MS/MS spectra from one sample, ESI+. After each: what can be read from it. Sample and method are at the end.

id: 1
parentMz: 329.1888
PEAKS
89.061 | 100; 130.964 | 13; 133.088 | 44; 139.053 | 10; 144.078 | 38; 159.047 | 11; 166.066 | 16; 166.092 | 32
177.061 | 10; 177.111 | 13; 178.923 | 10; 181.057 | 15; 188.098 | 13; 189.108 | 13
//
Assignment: Unknown. Retention 184 s.

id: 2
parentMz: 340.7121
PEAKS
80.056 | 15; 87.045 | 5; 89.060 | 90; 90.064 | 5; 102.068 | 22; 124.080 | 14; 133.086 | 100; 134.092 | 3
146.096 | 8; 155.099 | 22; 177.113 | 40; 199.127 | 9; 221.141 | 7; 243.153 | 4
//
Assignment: Small ions: 89.060 C4H9O2+. Retention 186 s.

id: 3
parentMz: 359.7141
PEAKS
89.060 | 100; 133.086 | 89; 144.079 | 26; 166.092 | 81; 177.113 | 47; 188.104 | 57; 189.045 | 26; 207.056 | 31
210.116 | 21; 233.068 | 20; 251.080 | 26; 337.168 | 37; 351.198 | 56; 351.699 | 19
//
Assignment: Small ions: 89.060 C4H9O2+. Retention 186 s.

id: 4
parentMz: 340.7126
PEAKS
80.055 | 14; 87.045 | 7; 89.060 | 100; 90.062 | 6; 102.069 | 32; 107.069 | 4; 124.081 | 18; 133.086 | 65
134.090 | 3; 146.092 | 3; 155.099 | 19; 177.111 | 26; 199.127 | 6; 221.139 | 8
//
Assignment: Small ions: 89.060 C4H9O2+, 87.045 C4H7O2+. Retention 187 s.

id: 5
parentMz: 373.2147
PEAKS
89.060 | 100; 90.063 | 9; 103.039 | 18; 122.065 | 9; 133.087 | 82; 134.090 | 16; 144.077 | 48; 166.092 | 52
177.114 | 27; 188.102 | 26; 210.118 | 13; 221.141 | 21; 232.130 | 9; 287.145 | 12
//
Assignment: Reads as magnesium adduct ion (MgC11H33N4O8+). Retention 189 s.

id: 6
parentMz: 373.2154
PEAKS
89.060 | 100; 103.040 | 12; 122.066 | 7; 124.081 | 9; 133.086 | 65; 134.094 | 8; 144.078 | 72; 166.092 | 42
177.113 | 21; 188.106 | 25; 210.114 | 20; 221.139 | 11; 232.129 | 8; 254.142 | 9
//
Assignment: Reads as magnesium adduct ion (MgC11H33N4O8+). Retention 190 s.

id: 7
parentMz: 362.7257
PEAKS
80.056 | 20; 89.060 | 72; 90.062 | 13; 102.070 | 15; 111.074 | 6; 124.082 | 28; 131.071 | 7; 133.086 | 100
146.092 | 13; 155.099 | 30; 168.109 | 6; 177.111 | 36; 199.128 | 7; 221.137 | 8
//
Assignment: Small ions: 146.092 C5H12N3O2+, 131.071 C6H11O3+, 89.060 C4H9O2+. Retention 191 s.

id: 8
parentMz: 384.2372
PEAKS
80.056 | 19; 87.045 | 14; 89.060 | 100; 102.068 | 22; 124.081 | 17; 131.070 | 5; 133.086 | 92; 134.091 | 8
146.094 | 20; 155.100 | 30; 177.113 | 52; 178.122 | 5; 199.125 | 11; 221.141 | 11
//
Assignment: Small ions: 89.060 C4H9O2+. Ranked ion formulas (unconfirmed): C20H34NO6+ (score 0.43, explains 60%). Retention 192 s.

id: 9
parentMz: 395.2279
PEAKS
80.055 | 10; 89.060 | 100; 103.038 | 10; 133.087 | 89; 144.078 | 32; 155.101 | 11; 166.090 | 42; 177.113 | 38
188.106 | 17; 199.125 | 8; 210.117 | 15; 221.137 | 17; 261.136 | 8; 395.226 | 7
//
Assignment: Small ions: 103.038 C4H7O3+, 89.060 C4H9O2+. Retention 192 s.

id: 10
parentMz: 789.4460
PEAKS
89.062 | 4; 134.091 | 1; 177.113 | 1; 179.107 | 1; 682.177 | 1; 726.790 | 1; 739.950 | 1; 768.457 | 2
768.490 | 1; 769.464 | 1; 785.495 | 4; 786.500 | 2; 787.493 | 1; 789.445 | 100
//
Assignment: Ion formula C34H70NaO18+; adduct and structure open. Another ion of the same compound would help confirm this. Retention 192 s.

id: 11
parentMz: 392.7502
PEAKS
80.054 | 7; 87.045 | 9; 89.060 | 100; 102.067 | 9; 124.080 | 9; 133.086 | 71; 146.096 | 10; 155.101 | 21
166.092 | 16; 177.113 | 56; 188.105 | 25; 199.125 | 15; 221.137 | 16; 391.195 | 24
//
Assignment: Small ions: 146.096 C10H12N+, 89.060 C4H9O2+. Retention 192 s.

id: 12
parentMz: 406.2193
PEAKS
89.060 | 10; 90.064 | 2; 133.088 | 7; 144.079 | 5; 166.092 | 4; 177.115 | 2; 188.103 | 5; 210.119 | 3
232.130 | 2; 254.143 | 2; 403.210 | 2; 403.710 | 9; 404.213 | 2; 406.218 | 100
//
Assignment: Reads as magnesium adduct ion (MgC16H35N4O4Cl+). Retention 192 s.

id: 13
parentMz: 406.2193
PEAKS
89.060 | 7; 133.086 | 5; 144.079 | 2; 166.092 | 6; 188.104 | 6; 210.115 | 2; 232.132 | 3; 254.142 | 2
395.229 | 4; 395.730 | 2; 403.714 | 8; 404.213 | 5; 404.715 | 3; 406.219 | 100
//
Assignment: Reads as magnesium adduct ion (MgC16H35N4O4Cl+). Retention 193 s.

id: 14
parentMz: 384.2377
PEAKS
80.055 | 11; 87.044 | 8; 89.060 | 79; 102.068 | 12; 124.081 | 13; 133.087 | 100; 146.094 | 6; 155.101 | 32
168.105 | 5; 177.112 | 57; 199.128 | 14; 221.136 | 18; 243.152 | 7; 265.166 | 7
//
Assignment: Small ions: 89.060 C4H9O2+, 87.044 C4H7O2+. Retention 194 s.

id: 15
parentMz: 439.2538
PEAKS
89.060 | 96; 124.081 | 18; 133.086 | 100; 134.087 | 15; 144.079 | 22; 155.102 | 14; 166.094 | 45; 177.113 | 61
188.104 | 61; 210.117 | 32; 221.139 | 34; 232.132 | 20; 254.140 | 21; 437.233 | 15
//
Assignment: Small ions: 89.060 C4H9O2+. Retention 198 s.

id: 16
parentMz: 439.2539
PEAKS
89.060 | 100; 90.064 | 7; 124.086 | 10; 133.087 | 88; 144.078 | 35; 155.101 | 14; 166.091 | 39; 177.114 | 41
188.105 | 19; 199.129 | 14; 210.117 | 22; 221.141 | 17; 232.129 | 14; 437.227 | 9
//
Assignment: Ion formula probably C20H39O10+. Another ion of the same compound would help confirm this. Retention 199 s.

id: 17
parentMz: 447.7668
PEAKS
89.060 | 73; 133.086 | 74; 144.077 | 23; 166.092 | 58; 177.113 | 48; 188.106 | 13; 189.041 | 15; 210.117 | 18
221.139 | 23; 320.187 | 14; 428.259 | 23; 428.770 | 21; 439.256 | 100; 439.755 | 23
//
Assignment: Small ions: 89.060 C4H9O2+. Retention 199 s.

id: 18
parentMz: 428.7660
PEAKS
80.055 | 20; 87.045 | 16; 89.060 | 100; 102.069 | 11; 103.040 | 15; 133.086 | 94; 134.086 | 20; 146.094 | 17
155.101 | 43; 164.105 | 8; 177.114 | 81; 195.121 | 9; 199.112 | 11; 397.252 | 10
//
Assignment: Small ions: 89.060 C4H9O2+, 87.045 C4H7O2+. Retention 200 s.

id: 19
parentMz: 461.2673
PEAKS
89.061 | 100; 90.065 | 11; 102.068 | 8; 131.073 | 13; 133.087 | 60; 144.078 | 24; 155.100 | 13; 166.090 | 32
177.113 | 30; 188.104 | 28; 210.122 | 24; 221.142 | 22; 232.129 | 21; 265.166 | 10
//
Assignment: Small ions: 89.061 C4H9O2+. Retention 201 s.

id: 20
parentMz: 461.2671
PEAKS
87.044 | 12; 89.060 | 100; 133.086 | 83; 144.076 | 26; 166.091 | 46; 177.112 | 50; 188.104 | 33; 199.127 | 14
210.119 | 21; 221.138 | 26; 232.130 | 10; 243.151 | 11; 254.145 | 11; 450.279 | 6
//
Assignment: Small ions: 144.076 C5H10N3O2+, 89.060 C4H9O2+, 87.044 C4H7O2+. Retention 201 s.

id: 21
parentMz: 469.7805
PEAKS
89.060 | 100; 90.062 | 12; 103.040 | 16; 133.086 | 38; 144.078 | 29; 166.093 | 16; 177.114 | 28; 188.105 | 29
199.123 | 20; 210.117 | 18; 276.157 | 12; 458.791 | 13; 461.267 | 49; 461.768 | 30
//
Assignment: Small ions: 89.060 C4H9O2+. Retention 202 s.

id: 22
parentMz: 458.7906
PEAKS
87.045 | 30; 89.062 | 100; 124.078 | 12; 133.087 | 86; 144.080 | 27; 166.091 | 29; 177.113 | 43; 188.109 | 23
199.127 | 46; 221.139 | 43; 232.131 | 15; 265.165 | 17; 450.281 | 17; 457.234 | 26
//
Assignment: Small ions: 144.080 C10H10N+, 87.045 C4H7O2+. Retention 202 s.

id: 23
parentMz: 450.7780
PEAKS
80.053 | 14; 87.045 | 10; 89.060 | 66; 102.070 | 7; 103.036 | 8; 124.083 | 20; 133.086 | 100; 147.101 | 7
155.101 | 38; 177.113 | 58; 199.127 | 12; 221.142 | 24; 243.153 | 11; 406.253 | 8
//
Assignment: Small ions: 89.060 C4H9O2+, 87.045 C4H7O2+. Retention 203 s.

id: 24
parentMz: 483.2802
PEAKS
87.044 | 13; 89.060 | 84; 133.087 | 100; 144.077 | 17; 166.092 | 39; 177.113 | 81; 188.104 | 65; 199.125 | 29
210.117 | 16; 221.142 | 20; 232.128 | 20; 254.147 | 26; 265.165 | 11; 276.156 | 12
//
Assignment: Ion formula probably C22H43O11+. Another ion of the same compound would help confirm this. Retention 205 s.

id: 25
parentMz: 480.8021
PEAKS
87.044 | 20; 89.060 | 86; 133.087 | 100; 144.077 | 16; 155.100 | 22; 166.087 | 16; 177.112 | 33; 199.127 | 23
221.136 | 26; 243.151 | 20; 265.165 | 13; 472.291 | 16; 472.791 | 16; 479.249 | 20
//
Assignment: Small ions: 166.087 C9H12NO2+, 89.060 C4H9O2+, 87.044 C4H7O2+. Retention 205 s.

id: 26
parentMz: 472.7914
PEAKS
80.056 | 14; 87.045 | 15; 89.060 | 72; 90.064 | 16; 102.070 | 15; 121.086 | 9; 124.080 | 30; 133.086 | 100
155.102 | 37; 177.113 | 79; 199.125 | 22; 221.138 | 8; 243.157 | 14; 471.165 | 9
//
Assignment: Small ions: 121.086 C5H13O3+, 89.060 C4H9O2+. Retention 205 s.

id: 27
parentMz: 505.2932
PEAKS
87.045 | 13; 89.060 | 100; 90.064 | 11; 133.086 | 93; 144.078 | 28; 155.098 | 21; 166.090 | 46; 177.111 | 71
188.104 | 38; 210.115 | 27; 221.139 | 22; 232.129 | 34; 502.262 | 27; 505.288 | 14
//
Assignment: Small ions: 89.060 C4H9O2+. Retention 206 s.

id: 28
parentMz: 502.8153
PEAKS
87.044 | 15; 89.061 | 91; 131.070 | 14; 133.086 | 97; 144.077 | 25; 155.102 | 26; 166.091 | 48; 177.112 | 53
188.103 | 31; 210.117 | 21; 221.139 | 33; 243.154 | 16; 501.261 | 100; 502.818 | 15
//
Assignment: Small ions: 131.070 C6H11O3+, 87.044 C4H7O2+. Retention 206 s.

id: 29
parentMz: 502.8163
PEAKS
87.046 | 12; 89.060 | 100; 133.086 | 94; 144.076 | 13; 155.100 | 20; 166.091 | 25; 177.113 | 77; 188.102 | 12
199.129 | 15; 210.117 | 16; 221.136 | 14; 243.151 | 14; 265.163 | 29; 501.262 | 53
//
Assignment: Small ions: 144.076 C5H10N3O2+, 89.060 C4H9O2+. Retention 207 s.

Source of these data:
Sample origin: Homo sapiens
MS platform: maXis impact HD
Material: stool (fecal swab)
Extract: 90% ethanol-water
Method: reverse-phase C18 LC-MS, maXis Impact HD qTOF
Project: American Gut Phase 1 - Metabolomics
